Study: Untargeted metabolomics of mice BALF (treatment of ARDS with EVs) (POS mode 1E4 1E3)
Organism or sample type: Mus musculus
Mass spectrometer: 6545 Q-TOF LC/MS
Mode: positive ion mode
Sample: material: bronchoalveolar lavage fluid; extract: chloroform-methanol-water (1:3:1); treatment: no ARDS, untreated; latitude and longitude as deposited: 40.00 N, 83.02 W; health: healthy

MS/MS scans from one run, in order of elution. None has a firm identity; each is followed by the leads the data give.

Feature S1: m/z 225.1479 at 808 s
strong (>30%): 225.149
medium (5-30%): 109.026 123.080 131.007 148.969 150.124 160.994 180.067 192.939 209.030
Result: No annotation.

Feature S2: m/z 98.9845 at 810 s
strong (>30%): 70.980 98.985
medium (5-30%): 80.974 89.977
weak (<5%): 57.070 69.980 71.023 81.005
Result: Reads as inorganic or metal-containing ion. This scan alone may not settle the call. Confidence 0.78.

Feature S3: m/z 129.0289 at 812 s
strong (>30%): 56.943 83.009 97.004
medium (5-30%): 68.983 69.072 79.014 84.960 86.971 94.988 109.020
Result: Reads as inorganic or metal-containing ion. This scan alone may not settle the call. Confidence 0.78.

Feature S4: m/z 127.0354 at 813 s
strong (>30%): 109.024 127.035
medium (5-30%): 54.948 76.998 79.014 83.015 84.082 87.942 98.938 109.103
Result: Likely magnesium adduct ion: MgC3H7N2O2+. This scan alone may not settle the call. Confidence 0.69.

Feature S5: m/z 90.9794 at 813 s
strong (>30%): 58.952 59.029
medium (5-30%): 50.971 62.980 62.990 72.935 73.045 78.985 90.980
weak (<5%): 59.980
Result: Reads as inorganic or metal-containing ion. Confidence 0.80.

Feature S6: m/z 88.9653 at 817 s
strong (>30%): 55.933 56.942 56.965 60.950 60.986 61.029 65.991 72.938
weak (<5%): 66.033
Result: Reads as inorganic or metal-containing ion. Confidence 0.65.

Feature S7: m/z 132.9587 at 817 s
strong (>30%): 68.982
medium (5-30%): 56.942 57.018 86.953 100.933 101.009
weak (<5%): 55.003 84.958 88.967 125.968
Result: Reads as inorganic or metal-containing ion. Confidence 0.80.

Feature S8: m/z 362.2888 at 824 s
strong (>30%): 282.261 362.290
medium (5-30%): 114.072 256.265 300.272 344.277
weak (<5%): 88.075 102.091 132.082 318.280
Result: Mass differences fit H2O to 344.277.

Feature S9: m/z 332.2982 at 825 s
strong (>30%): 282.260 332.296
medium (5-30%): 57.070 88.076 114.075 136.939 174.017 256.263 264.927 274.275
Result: Not annotated.

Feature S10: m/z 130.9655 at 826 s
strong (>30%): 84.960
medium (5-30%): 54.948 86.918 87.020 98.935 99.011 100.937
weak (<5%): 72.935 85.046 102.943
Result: Reads as inorganic or metal-containing ion. Confidence 0.80.

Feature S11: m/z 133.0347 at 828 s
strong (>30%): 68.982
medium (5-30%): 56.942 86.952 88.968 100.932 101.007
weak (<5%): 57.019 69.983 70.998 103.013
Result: Likely magnesium adduct ion: MgC3H9O4+. Confidence 0.74.

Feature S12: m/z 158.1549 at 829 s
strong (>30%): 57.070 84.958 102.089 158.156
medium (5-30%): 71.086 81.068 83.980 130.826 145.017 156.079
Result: No confident match or formula.

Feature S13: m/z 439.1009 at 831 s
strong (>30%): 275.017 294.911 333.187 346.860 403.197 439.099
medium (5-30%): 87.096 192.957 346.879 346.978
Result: Ion formula probably C21H20NaO9+. This scan alone may not settle the call. Much of the strong signal is not assigned to this ion.

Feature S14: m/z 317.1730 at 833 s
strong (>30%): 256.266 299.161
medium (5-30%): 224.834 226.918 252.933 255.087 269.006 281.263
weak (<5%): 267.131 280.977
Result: Ion formula probably C17H26NaO4+.

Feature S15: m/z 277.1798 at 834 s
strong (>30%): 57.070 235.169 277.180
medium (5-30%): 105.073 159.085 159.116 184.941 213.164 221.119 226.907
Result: Ion formula probably C17H25O3+. This scan alone may not settle the call. Confidence 0.89.
Peak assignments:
  277.180: precursor
  235.169: C15H23O2+ (C2H2O lost)
  213.164: C16H21+ (CH2O2 + H2O lost)
  57.070: C4H9+

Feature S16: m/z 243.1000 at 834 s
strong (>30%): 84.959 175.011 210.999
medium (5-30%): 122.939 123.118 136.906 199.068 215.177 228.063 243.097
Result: Composition C13H16NaO3+; not identified further. Another ion of the same compound would help confirm this. Much of the strong signal is not assigned to this ion.

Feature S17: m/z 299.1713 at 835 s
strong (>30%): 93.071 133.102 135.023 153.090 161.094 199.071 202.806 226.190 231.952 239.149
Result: Mass differences fit C2H4O2 to 239.149.

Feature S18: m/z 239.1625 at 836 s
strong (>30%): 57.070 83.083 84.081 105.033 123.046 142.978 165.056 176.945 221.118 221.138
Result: Unassigned.

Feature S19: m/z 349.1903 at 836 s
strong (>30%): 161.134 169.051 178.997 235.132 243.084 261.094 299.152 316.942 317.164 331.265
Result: Mass differences fit CH4O to 317.164.

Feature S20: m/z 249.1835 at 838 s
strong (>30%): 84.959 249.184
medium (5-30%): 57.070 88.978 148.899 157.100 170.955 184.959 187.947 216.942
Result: Composition C14H26NaO2+; not identified further. Another ion of the same compound would help confirm this. Much of the strong signal is not assigned to this ion.

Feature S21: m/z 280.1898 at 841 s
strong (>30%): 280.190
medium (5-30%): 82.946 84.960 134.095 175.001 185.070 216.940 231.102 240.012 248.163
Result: Composition C14H27NNaO3+; not identified further. Another ion of the same compound would help confirm this.

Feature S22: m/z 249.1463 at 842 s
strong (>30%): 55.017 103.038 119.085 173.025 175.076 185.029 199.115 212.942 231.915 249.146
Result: Composition C13H22NaO3+; not identified further. Another ion of the same compound would help confirm this.

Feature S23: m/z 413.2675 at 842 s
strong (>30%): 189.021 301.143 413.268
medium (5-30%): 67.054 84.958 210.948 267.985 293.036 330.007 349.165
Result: Ion formula probably C24H38NaO4+. Much of the strong signal is not assigned to this ion.

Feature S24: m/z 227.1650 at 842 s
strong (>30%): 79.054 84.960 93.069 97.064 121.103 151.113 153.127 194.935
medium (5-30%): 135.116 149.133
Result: Composition C13H23O3+; not identified further.

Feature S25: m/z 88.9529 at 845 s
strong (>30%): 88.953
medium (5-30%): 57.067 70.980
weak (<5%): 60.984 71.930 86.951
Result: Reads as inorganic or metal-containing ion. Confidence 0.80.

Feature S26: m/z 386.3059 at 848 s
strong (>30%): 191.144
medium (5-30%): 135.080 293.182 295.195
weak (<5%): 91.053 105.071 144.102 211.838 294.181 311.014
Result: Tentatively 2,2'-Methylenebis(6-tert-butyl-4-ethylphenol), CCc1cc(Cc2cc(CC)cc(C(C)(C)C)c2O)c(O)c(C(C)(C)C)c1 (C25H36O2, [M+NH4]+). Confidence 0.52.
Candidates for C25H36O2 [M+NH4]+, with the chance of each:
  0.52 2,2'-Methylenebis(6-tert-butyl-4-ethylphenol), CCc1cc(Cc2cc(CC)cc(C(C)(C)C)c2O)c(O)c(C(C)(C)C)c1
  0.16 COc1c(Cc2cc(C)cc(C(C)(C)C)c2OC)cc(C)cc1C(C)(C)C
  0.32 something else
Peak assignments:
  191.144: C13H19O+ (C12H21NO lost)
  135.080: C9H11O+

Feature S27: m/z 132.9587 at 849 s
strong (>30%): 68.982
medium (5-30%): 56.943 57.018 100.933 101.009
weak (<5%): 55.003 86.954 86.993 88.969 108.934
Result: Reads as inorganic or metal-containing ion. Confidence 0.80.

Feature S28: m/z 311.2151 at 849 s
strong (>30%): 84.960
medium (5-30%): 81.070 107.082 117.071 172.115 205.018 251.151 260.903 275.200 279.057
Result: Not annotated.

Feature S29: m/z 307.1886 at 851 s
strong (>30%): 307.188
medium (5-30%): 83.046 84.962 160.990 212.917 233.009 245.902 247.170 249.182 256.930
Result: Ion formula probably C16H28NaO4+.

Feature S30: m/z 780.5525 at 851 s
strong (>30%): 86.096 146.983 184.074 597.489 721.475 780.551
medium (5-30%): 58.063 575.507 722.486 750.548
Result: Likely formula C42H80NO8P ([M+Na]+, ion C42H80NNaO8P+). Likely class: Glycerophospholipids. Confidence 0.88.
Peak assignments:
  780.551: precursor
  722.486: C39H72NaO8P+•
  146.983: C2H5NaO4P+
  86.096: C5H12N+

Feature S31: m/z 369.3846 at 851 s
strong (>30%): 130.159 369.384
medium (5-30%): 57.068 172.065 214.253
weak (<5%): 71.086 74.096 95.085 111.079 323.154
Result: Likely formula C23H48N2O ([M+H]+, ion C23H49N2O+). Confidence 0.79.
Peak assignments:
  369.384: precursor
  214.253: C14H32N+ (C9H17NO lost)
  130.159: C8H20N+
  95.085: C7H11+
  74.096: C4H12N+
  71.086: C5H11+

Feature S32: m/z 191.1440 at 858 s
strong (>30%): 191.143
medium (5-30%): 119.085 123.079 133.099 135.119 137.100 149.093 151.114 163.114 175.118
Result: Ion formula probably C13H19O+.

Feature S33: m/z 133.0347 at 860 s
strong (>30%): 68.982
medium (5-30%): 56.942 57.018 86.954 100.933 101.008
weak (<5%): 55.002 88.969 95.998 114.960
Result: Likely magnesium adduct ion: MgC3H9O4+. Confidence 0.74.

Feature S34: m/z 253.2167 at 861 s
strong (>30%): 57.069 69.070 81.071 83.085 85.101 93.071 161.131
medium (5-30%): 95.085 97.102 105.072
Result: Composition C16H29O2+; not identified further. This scan alone may not settle the call. Confidence 0.98.
Candidates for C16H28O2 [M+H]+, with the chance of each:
  0.22 O=C1CCCCC=CCCCCCCCCCO1
  0.03 Cioteronel, CCC(CCCCC1CCC2CC(=O)CC12)OC
  0.75 something else
Peak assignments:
  97.102: C7H13+ (C9H16O2 lost)
  93.071: C7H9+ (C9H20O2 lost)
  85.101: C6H13+ (C10H16O2 lost)
  83.085: C6H11+ (C10H18O2 lost)
  81.071: C6H9+ (C10H20O2 lost)
  69.070: C5H9+ (C11H20O2 lost)
  57.069: C4H9+ (C12H20O2 lost)
